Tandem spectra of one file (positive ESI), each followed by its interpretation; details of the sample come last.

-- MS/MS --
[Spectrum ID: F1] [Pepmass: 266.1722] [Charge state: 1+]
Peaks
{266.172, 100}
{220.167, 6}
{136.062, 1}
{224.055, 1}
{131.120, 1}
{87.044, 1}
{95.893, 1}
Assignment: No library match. No confident formula. Mass differences fit CH2O2 to 220.167. Fragments with one fitting formula: 136.062 C5H6N5+, 87.044 C4H7O2+. Often a marker: 136.062 (protonated adenine); isomers are possible. Retention time: 8.8 min. Energy setting: 27.5.

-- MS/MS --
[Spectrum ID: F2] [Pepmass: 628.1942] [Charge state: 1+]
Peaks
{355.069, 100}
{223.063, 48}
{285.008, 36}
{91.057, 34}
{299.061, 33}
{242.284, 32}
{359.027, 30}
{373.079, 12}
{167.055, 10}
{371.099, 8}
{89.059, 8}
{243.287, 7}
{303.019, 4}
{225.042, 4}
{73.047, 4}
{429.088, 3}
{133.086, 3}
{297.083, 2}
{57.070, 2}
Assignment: Likely siloxane background ion. (p = 0.95). Retention time: 8.7 min. Energy setting: 27.5.

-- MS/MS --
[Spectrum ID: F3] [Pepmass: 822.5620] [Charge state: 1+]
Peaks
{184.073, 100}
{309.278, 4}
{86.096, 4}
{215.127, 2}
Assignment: Likely the lipid PC 38:6;O (C46H80NO9P, [M+H]+). (p = 0.86). Retention time: 8.7 min. Energy setting: 27.5.

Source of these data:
Mass spectrometer: Thermo Q Exactive Orbitrap
Run type: pooled QC
Method: positive mode
This injection: sample source: Heart; genotype: WT; material: Heart
Project: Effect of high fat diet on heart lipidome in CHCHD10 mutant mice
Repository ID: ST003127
